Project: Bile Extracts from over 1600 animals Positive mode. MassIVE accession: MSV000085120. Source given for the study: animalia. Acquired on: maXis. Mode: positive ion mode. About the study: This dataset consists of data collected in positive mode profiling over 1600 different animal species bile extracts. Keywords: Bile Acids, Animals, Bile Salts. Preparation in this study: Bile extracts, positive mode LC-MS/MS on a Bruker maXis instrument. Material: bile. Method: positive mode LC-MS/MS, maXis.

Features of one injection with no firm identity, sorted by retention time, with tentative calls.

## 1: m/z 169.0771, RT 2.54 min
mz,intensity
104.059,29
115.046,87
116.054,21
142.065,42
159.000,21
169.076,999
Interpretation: Tentative composition C11H9N2+.

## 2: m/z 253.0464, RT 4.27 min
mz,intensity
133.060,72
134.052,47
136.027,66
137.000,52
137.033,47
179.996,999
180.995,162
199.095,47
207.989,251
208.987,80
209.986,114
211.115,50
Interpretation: Composition C11H13N2OS2+; not identified further. A better scan would help confirm this. Some main peaks are unassigned, so the spectrum may be mixed.

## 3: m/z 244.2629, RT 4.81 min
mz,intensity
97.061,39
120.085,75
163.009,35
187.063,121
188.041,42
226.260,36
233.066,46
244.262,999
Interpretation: Tentative composition C15H34NO+.

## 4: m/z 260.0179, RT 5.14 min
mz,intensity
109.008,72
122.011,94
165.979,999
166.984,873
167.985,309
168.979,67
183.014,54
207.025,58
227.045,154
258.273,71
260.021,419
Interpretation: Formula: undetermined. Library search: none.

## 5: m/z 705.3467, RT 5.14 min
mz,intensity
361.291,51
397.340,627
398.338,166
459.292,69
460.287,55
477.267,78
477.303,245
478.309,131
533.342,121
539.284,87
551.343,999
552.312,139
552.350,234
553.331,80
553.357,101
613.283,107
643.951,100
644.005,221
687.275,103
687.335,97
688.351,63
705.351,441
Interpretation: Formula candidates: C38H49N4O9+ 0.09. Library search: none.

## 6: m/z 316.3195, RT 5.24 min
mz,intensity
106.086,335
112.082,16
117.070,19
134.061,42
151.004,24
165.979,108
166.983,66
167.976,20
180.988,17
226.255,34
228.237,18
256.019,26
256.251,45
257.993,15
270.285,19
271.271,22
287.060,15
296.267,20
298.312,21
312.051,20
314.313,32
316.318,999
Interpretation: Tentative composition C19H42NO2+. Confidence 0.66.
Candidates for C19H38O2 [M+NH4]+, with the chance of each: FA 19:0, CCCCCCCCCCCCCCCCCCC(=O)O, p=0.11 | Methyl stearate, CCCCCCCCCCCCCCCCCC(=O)OC, p=0.07 | other, p=0.82
Peak formulas, by exact mass: m/z 298.312 C19H40NO+ loss of H2O | m/z 106.086 C4H12NO2+

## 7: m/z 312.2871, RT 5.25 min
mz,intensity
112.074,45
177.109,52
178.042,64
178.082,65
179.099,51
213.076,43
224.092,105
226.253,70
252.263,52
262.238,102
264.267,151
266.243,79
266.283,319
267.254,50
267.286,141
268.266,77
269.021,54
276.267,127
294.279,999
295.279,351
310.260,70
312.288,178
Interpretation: Composition C19H38NO2+; not identified further. A better scan would help confirm this. Confidence 0.97.
Peak formulas, by exact mass: m/z 312.288 C19H38NO2+ (precursor) | m/z 294.279 C19H36NO+ loss of H2O | m/z 276.267 C19H34N+ loss of 2 H2O | m/z 268.266 C17H34NO+ loss of C2H4O | m/z 266.283 C18H36N+ loss of CH2O2 | m/z 264.267 C18H34N+ loss of CH4O2 | m/z 226.253 C15H32N+ loss of C4H6O2 | m/z 112.074 C6H10NO+

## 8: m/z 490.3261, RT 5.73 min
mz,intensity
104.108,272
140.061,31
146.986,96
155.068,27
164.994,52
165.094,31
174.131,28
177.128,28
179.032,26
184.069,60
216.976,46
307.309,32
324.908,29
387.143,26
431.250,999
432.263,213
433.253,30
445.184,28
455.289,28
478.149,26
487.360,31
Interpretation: Tentatively the lipid LPC O-15:0 (C23H50NO6P, [M+Na]+). Confidence 0.68.
Peak formulas, by exact mass: m/z 431.250 C20H41NaO6P+ loss of C3H9N | m/z 104.108 C5H14NO+

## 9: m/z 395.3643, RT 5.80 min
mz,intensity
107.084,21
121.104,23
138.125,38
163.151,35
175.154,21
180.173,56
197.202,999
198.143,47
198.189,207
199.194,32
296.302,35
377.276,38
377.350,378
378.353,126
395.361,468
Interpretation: Composition C24H47N2O2+; not identified further. A better scan would help confirm this. Confidence 0.95.
Candidates for C24H46N2O2 [M+H]+, with the chance of each: 1,14-diazacyclohexacosane-2,15-dione, O=C1CCCCCCCCCCCNC(=O)CCCCCCCCCCCN1, p=0.19 | other, p=0.81
Peak formulas, by exact mass: m/z 395.361 C24H47N2O2+ (precursor) | m/z 377.350 C24H45N2O+ loss of H2O | m/z 197.202 C12H25N2+ | m/z 180.173 C12H22N+

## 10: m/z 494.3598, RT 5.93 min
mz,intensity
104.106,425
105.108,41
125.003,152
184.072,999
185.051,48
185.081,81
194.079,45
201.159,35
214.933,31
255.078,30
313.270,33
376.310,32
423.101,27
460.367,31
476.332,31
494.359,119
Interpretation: Probably LPC O-17:1, C25H52NO6P, as [M+H]+. Confidence 0.85.
Peak formulas, by exact mass: m/z 494.359 C25H53NO6P+ (precursor) | m/z 184.072 C5H15NO4P+ | m/z 104.106 C5H14NO+

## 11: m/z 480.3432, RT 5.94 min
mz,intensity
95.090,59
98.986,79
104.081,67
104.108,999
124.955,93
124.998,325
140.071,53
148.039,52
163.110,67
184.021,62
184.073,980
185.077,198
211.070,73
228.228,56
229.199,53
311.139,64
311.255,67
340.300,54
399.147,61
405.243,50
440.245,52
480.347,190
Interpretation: C24H51NO6P+; most likely C24H50NO6P as [M+H]+. No structure assigned. Likely class: Glycerophospholipids. Confidence 0.94.
Peak formulas, by exact mass: m/z 480.347 C24H51NO6P+ (precursor) | m/z 311.255 C19H35O3+ | m/z 184.073 C5H15NO4P+ | m/z 163.110 C11H15O+ | m/z 148.039 C8H6NO2+ | m/z 140.071 C7H10NO2+ | m/z 124.998 C2H6O4P+ | m/z 104.108 C5H14NO+

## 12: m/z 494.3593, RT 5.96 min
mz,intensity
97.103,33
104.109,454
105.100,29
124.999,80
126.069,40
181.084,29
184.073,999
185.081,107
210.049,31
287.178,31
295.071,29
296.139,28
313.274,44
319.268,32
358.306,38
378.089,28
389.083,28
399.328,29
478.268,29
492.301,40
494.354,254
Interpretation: Probably LPC O-17:1, C25H52NO6P, as [M+H]+. A better scan would help confirm this. Confidence 0.86.
Peak formulas, by exact mass: m/z 494.354 C25H53NO6P+ (precursor) | m/z 313.274 C19H37O3+ | m/z 184.073 C5H15NO4P+ | m/z 124.999 C2H6O4P+

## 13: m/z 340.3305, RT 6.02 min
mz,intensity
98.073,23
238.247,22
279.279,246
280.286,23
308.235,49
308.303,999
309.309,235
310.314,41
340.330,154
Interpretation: Tentative composition C20H42N3O+. Confidence 0.73.
Peak formulas, by exact mass: m/z 308.303 C19H38N3+ loss of CH4O | m/z 279.279 C18H35N2+ loss of C2H7NO

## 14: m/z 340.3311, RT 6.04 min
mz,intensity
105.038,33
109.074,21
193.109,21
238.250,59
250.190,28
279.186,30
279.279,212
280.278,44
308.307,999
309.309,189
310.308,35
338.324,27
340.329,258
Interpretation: Tentative composition C20H42N3O+. Confidence 0.73.
Peak formulas, by exact mass: m/z 340.329 C20H42N3O+ (precursor) | m/z 308.307 C19H38N3+ loss of CH4O | m/z 279.279 C18H35N2+ loss of C2H7NO | m/z 238.250 C16H32N+

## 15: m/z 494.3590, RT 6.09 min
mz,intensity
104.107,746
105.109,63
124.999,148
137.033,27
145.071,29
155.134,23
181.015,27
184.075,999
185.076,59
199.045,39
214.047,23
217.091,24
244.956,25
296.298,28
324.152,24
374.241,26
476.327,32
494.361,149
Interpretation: Composition C25H53NO6P+; not identified further.

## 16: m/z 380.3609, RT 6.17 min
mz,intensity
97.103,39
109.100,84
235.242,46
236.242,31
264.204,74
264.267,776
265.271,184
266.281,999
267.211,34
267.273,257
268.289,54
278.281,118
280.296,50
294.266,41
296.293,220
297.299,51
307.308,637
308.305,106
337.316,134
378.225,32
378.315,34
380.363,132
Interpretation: Tentative composition C23H46N3O+. This ion alone may not settle the call. Confidence 0.71.
Peak formulas, by exact mass: m/z 380.363 C23H46N3O+ (precursor) | m/z 308.305 C19H38N3+ loss of C4H8O | m/z 307.308 C20H39N2+ loss of C3H7NO | m/z 296.293 C19H38NO+ loss of C4H8N2 | m/z 264.267 C18H34N+ | m/z 235.242 C17H31+ | m/z 109.100 C8H13+

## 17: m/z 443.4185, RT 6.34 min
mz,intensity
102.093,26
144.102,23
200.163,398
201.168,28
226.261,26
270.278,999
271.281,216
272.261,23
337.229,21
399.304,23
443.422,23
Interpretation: Formula candidates: C26H55N2O3+ 0.36. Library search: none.

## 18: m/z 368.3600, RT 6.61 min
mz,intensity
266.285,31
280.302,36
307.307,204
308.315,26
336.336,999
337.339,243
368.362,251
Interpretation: Neutral losses: CH4O to 336.336. Formula candidates: C22H46N3O+ 0.22. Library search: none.

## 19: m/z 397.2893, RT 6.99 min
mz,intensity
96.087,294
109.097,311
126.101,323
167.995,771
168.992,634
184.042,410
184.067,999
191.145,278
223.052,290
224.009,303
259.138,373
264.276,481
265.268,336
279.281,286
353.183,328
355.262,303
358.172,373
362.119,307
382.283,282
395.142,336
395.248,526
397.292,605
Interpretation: Tentative composition C21H42NaO5+. This ion alone may not settle the call. Some main peaks are unassigned, so the spectrum may be mixed.

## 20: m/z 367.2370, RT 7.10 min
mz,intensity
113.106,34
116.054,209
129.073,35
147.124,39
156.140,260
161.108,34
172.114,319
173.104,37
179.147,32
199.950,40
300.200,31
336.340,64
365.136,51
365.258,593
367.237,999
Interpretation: By mass alone: 147.124 C5H15N4O+, 113.106 C6H13N2+. Formula: undetermined. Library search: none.

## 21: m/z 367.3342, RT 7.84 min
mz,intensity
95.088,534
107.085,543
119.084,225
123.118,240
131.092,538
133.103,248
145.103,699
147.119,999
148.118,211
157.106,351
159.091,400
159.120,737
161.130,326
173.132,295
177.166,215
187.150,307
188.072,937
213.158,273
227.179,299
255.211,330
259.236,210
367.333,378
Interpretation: Tentative composition C27H43+. Some main peaks are unassigned, so the spectrum may be mixed.

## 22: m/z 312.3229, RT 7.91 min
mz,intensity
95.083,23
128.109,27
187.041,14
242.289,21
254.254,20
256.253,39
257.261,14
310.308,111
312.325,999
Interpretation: Tentative composition C20H42NO+. A better scan would help confirm this.
